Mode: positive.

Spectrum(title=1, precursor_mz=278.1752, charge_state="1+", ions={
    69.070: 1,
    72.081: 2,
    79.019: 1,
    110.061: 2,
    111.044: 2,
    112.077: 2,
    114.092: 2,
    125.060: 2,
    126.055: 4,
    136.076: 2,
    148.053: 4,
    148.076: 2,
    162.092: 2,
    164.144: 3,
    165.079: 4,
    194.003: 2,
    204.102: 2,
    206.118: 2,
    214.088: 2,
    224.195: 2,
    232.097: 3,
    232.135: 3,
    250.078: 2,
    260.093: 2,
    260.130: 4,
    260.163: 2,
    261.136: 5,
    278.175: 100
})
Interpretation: Composition C16H24NO3+; not identified further. RT 78 s.
Chance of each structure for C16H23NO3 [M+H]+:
- 5-oxo-5-(4-pentylanilino)pentanoic acid, CCCCCc1ccc(NC(=O)CCCC(=O)O)cc1: 5%
- CC(C)=CCCC(C)CNc1c(O)cccc1C(=O)O: 3%
- CC(C)=CCCC(C)CNc1cc(C(=O)O)ccc1O: 3%
- CC1CC2CC(=O)C(O)=C3CCN4CCCC2(O)C34C1: 3%
- not listed: 86%
Peak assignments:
- 278.175 C16H24NO3+ (precursor)
- 232.135 C14H18NO2+ (loss of C2H6O)
- 206.118 C12H16NO2+ (loss of C4H8O)
- 204.102 C12H14NO2+ (loss of C4H10O)
- 165.079 C9H11NO2+•
- 164.144 C11H18N+
- 162.092 C10H12NO+
- 148.076 C9H10NO+
- 148.053 C9H8O2+•
- 136.076 C8H10NO+
- 126.055 C6H8NO2+
- 125.060 C7H9O2+
- 114.092 C6H12NO+
- 112.077 C6H10NO+
- 111.044 C6H7O2+
- 110.061 C6H8NO+
- 72.081 C4H10N+
- 69.070 C5H9+

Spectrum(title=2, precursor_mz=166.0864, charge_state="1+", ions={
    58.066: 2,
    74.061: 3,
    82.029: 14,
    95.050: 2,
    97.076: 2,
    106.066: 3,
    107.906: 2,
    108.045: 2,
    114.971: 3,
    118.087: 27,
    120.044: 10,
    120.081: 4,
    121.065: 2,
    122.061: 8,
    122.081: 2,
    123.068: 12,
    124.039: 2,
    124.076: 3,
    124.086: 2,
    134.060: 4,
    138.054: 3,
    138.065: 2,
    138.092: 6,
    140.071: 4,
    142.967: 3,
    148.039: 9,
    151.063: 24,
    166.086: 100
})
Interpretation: Composition C9H12NO2+; not identified further. RT 78 s.
Peak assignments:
- 166.086 C9H12NO2+ (precursor)
- 151.063 C8H9NO2+•
- 140.071 C7H10NO2+ (loss of C2H2)
- 138.092 C8H12NO+ (loss of CO)
- 134.060 C8H8NO+ (loss of CH4O)
- 124.076 C7H10NO+ (loss of C2H2O)
- 124.039 C6H6NO2+ (loss of C3H6)
- 123.068 C7H9NO+•
- 122.061 C7H8NO+ (loss of C2H4O)
- 121.065 C8H9O+ (loss of CH3NO)
- 120.081 C8H10N+ (loss of CH2O2)
- 120.044 C7H6NO+ (loss of C2H6O)
- 108.045 C6H6NO+ (loss of C3H6O)
- 106.066 C7H8N+ (loss of C2H4O2)
- 95.050 C6H7O+ (loss of C3H5NO)
- 82.029 C4H4NO+ (loss of C5H8O)
- 74.061 C3H8NO+ (loss of C6H4O)
- 58.066 C3H8N+

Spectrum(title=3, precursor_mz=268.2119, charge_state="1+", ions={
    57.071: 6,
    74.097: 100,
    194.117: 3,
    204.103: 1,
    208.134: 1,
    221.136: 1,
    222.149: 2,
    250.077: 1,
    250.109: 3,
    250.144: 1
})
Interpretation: Tentative composition C12H30NO5+. RT 78 s.
Peak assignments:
- 57.071 C4H9+

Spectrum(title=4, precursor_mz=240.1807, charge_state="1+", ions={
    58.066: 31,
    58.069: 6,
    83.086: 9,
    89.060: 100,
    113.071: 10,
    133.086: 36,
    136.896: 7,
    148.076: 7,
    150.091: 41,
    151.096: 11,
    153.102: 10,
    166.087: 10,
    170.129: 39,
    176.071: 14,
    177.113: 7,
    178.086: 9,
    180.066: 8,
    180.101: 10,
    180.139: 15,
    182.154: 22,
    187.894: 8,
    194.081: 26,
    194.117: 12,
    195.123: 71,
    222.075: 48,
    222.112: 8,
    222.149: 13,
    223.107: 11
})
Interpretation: Tentative composition C10H26NO5+. RT 78 s.

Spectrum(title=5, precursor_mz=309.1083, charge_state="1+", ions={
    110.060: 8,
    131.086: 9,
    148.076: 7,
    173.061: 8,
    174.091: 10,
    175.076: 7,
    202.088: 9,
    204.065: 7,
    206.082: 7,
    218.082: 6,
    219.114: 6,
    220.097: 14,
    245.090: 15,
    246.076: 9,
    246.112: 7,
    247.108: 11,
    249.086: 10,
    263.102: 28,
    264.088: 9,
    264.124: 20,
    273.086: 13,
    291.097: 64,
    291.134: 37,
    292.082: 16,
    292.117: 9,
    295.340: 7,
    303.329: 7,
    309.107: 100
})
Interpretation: Precursor loses NH3 to 292.082, CH3NO to 264.088. Small ions: 174.091 C11H12NO+, 131.086 C10H11+. Formula: undetermined. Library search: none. RT 79 s.

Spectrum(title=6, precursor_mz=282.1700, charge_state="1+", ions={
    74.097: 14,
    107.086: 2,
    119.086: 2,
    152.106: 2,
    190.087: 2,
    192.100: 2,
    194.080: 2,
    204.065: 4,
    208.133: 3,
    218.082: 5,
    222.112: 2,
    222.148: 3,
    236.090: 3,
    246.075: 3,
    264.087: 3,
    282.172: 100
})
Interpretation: Composition C15H24NO4+; not identified further. This scan alone may not settle the call. RT 80 s.

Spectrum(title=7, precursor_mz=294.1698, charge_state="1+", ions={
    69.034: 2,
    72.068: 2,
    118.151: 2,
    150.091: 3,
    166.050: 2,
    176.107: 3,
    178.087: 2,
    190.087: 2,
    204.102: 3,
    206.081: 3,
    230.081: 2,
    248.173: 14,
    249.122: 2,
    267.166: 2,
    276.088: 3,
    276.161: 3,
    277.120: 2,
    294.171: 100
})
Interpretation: Tentative composition C16H24NO4+. RT 81 s.

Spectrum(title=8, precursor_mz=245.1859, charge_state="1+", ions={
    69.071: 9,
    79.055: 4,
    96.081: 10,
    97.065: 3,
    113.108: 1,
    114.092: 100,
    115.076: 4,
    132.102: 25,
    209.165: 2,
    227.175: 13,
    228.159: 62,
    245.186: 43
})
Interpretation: [M+H]+ of C12H24N2O3, probably N-(6-aminohexanoyl)-6-aminohexanoic acid, NCCCCCC(=O)NCCCCCC(=O)O. Class: Fatty Acyls. RT 82 s.
Chance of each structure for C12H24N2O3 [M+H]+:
- N-(6-aminohexanoyl)-6-aminohexanoic acid, NCCCCCC(=O)NCCCCCC(=O)O: 74%
- not listed: 26%
Peak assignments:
- 245.186 C12H25N2O3+ (precursor)
- 228.159 C12H22NO3+ (loss of NH3)
- 227.175 C12H23N2O2+ (loss of H2O)
- 132.102 C6H14NO2+
- 114.092 C6H12NO+
- 96.081 C6H10N+
- 79.055 C6H7+
- 69.071 C5H9+

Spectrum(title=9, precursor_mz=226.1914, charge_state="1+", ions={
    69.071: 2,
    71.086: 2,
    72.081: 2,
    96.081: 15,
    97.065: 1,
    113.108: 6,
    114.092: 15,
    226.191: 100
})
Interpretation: C12H24N3O+; most likely C12H23N3O as [M+H]+. No structure assigned. RT 85 s.
Peak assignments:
- 226.191 C12H24N3O+ (precursor)
- 114.092 C6H12NO+
- 113.108 C6H13N2+
- 97.065 C6H9O+
- 96.081 C6H10N+
- 72.081 C4H10N+
- 71.086 C5H11+
- 69.071 C5H9+

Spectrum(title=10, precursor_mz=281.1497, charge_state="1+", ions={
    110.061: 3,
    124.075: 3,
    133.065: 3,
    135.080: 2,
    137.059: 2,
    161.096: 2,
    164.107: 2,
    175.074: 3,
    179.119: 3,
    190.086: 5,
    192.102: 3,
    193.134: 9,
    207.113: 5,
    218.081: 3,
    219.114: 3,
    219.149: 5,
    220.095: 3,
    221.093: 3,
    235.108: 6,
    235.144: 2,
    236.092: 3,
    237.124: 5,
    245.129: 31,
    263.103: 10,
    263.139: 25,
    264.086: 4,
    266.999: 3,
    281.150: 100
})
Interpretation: Composition C14H21N2O4+; not identified further. This scan alone may not settle the call. RT 85 s.
Peak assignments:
- 281.150 C14H21N2O4+ (precursor)
- 263.139 C14H19N2O3+ (loss of H2O)
- 245.129 C14H17N2O2+ (loss of 2 H2O)
- 237.124 C12H17N2O3+ (loss of C2H4O)
- 236.092 C12H14NO4+ (loss of C2H7N)
- 235.144 C13H19N2O2+ (loss of CH2O2)
- 235.108 C12H15N2O3+ (loss of C2H6O)
- 221.093 C11H13N2O3+ (loss of C3H8O)
- 219.149 C13H19N2O+ (loss of CH2O3)
- 219.114 C12H15N2O2+ (loss of C2H6O2)
- 218.081 C12H12NO3+ (loss of C2H9NO)
- 207.113 C11H15N2O2+ (loss of C3H6O2)
- 193.134 C11H17N2O+ (loss of C3H4O3)
- 192.102 C11H14NO2+ (loss of C3H7NO2)
- 190.086 C11H12NO2+ (loss of C3H9NO2)
- 179.119 C10H15N2O+
- 164.107 C10H14NO+
- 161.096 C11H13O+
- 137.059 C8H9O2+
- 135.080 C9H11O+
- 133.065 C9H9O+
- 124.075 C7H10NO+
- 110.061 C6H8NO+

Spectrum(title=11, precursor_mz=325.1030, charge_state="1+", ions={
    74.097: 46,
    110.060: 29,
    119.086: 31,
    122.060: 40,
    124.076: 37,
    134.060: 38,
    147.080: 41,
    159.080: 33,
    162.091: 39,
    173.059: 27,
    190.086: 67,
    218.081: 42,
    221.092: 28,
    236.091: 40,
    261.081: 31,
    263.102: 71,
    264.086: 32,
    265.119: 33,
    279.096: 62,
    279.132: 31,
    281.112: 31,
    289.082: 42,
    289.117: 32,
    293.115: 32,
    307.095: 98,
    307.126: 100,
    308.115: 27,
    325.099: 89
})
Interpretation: Tentative composition C14H17N2O7+. This scan alone may not settle the call. RT 85 s.

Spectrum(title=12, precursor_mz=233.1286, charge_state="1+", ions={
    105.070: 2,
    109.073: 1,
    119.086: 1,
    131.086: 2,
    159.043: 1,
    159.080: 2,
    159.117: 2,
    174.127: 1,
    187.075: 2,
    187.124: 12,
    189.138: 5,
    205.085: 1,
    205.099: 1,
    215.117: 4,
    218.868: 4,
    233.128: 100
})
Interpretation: Composition C13H17N2O2+; not identified further. This scan alone may not settle the call. RT 87 s.

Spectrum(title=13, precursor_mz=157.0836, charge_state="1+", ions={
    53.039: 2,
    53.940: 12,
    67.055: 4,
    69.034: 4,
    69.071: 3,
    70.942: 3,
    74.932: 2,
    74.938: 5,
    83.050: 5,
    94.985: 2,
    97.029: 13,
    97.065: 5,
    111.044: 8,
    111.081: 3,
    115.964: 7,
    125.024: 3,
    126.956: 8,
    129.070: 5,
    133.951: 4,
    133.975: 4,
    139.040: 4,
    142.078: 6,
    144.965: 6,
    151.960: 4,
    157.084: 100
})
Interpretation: Small ions: 111.044 C6H7O2+, 97.029 C5H5O2+, 83.050 C5H7O+. Formula: undetermined. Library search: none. RT 87 s.

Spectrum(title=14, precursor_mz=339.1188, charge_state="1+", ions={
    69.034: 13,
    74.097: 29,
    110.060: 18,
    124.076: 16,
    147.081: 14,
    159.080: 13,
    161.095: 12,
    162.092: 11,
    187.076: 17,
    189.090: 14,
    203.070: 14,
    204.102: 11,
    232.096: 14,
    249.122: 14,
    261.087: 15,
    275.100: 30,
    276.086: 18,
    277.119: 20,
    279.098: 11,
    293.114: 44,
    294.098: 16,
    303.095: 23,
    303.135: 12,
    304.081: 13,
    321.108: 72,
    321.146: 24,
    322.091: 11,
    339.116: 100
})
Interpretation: Precursor loses CH3NO to 294.098, CH2O2 to 293.114, C2H4O2 to 279.098. Small ions: 124.076 C7H10NO+, 110.060 C6H8NO+, 74.097 C4H12N+, 69.034 C4H5O+. Formula: undetermined. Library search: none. RT 87 s.

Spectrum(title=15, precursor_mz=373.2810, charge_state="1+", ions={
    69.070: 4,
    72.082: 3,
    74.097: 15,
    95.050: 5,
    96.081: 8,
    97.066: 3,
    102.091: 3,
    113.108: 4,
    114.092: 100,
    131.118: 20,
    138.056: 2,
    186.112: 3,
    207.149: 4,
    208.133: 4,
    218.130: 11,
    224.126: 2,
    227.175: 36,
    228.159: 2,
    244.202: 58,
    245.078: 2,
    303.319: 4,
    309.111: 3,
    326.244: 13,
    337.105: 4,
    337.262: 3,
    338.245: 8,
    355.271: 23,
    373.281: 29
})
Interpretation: C18H37N4O4+; most likely C18H36N4O4 as [M+H]+. No structure assigned. RT 88 s.
Peak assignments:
- 373.281 C18H37N4O4+ (precursor)
- 355.271 C18H35N4O3+ (loss of H2O)
- 338.245 C18H32N3O3+ (loss of H2O + NH3)
- 244.202 C12H26N3O2+
- 227.175 C12H23N2O2+
- 131.118 C6H15N2O+
- 114.092 C6H12NO+
- 96.081 C6H10N+
- 95.050 C6H7O+
- 74.097 C4H12N+
- 69.070 C5H9+

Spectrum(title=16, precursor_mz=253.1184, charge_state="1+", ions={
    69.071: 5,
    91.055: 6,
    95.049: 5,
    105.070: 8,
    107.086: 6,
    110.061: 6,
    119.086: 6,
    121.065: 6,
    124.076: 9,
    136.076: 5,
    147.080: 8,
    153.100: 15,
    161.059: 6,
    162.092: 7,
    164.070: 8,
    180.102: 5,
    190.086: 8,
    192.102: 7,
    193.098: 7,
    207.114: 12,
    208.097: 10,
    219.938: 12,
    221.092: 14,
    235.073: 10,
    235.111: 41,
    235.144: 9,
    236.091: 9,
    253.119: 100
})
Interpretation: Tentative composition C12H17N2O4+. RT 88 s.
Chance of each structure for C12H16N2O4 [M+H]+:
- CN1C(=O)NC(=O)C(C)(C2=CC(O)CCC2)C1=O: 19%
- 3-[4-(2,5-dioxopyrrolidin-3-yl)butyl]pyrrolidine-2,5-dione, O=C1CC(CCCCC2CC(=O)NC2=O)C(=O)N1: 5%
- 3-Hydroxyhexobarbital, CN1C(=O)N(O)C(=O)C(C)(C2=CCCCC2)C1=O: 4%
- not listed: 72%
Peak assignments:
- 253.119 C12H17N2O4+ (precursor)
- 221.092 C11H13N2O3+ (loss of CH4O)
- 208.097 C11H14NO3+ (loss of CH3NO)
- 207.114 C11H15N2O2+ (loss of CH2O2)
- 193.098 C10H13N2O2+ (loss of C2H4O2)
- 192.102 C11H14NO2+ (loss of CH3NO2)
- 190.086 C11H12NO2+ (loss of CH5NO2)
- 180.102 C10H14NO2+ (loss of C2H3NO2)
- 164.070 C9H10NO2+ (loss of C3H7NO2)
- 162.092 C10H12NO+ (loss of C2H5NO3)
- 161.059 C10H9O2+ (loss of C2H8N2O2)
- 147.080 C10H11O+
- 136.076 C8H10NO+
- 124.076 C7H10NO+
- 121.065 C8H9O+
- 119.086 C9H11+
- 110.061 C6H8NO+
- 107.086 C8H11+
- 105.070 C8H9+
- 95.049 C6H7O+
- 91.055 C7H7+
- 69.071 C5H9+

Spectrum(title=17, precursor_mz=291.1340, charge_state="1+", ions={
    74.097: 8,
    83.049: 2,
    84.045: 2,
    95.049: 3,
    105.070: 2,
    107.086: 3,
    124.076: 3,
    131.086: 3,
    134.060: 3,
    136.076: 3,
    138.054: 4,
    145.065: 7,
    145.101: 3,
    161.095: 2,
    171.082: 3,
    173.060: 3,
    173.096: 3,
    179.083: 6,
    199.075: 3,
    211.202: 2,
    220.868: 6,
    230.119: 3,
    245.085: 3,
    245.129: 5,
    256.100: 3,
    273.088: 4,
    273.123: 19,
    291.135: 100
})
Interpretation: C15H19N2O4+; most likely C15H18N2O4 as [M+H]+. No structure assigned. RT 88 s.
Peak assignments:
- 291.135 C15H19N2O4+ (precursor)
- 245.129 C14H17N2O2+ (loss of CH2O2)
- 230.119 C14H16NO2+ (loss of CH3NO2)
- 199.075 C13H11O2+ (loss of C2H8N2O2)
- 179.083 C9H11N2O2+
- 173.096 C12H13O+
- 173.060 C11H9O2+
- 171.082 C12H11O+
- 145.101 C11H13+
- 145.065 C10H9O+
- 136.076 C8H10NO+
- 134.060 C8H8NO+
- 131.086 C10H11+
- 124.076 C7H10NO+
- 107.086 C8H11+
- 105.070 C8H9+
- 95.049 C6H7O+
- 84.045 C4H6NO+
- 83.049 C5H7O+
- 74.097 C4H12N+

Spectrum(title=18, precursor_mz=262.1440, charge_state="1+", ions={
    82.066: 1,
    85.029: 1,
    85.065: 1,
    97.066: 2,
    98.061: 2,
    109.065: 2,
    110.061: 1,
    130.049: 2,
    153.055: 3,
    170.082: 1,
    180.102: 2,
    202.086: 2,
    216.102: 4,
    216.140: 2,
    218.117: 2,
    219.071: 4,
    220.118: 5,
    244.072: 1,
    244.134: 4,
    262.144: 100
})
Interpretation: Composition C15H20NO3+; not identified further. RT 89 s.
Chance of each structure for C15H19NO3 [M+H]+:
- 2-(hex-2-enoylamino)-3-phenylpropanoic acid, CCCC=CC(=O)NC(Cc1ccccc1)C(=O)O (in silico): 19%
- not listed: 81%
Peak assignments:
- 262.144 C15H20NO3+ (precursor)
- 244.134 C15H18NO2+ (loss of H2O)
- 216.140 C14H18NO+ (loss of CH2O2)
- 216.102 C13H14NO2+ (loss of C2H6O)
- 202.086 C12H12NO2+ (loss of C3H8O)
- 180.102 C10H14NO2+ (loss of C5H6O)
- 170.082 C8H12NO3+ (loss of C7H8)
- 153.055 C8H9O3+
- 110.061 C6H8NO+
- 109.065 C7H9O+
- 98.061 C5H8NO+
- 97.066 C6H9O+
- 85.065 C5H9O+
- 85.029 C4H5O2+
- 82.066 C5H8N+

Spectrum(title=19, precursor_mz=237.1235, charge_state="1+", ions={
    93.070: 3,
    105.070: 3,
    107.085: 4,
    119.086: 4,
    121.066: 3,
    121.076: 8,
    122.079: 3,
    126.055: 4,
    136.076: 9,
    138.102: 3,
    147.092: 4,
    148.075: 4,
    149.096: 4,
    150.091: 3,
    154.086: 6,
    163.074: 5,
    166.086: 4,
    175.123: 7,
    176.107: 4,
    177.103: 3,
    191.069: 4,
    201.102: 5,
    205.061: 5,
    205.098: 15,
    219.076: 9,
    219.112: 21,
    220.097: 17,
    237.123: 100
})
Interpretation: Composition C12H17N2O3+; not identified further. RT 90 s.
Peak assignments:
- 237.123 C12H17N2O3+ (precursor)
- 220.097 C12H14NO3+ (loss of NH3)
- 205.098 C11H13N2O2+ (loss of CH4O)
- 201.102 C12H13N2O+ (loss of 2 H2O)
- 177.103 C10H13N2O+ (loss of C2H4O2)
- 176.107 C11H14NO+ (loss of CH3NO2)
- 175.123 C11H15N2+ (loss of CH2O3)
- 166.086 C9H12NO2+ (loss of C3H5NO)
- 154.086 C8H12NO2+ (loss of C4H5NO)
- 150.091 C9H12NO+ (loss of C3H5NO2)
- 149.096 C10H13O+ (loss of C2H4N2O2)
- 148.075 C9H10NO+ (loss of C3H7NO2)
- 147.092 C9H11N2+ (loss of C3H6O3)
- 136.076 C8H10NO+
- 126.055 C6H8NO2+
- 121.076 C7H9N2+
- 121.066 C8H9O+
- 119.086 C9H11+
- 107.085 C8H11+
- 105.070 C8H9+
- 93.070 C7H9+

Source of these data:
Source given for the study: environmental samples
Instrument: Q Exactive HF
Preparation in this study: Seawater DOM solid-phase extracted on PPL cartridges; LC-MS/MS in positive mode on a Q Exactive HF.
Setting: incubation experiment E3
Extract: PPL solid-phase extraction
Method: LC-MS/MS positive mode, Q Exactive HF
Material: seawater dissolved organic matter
Title: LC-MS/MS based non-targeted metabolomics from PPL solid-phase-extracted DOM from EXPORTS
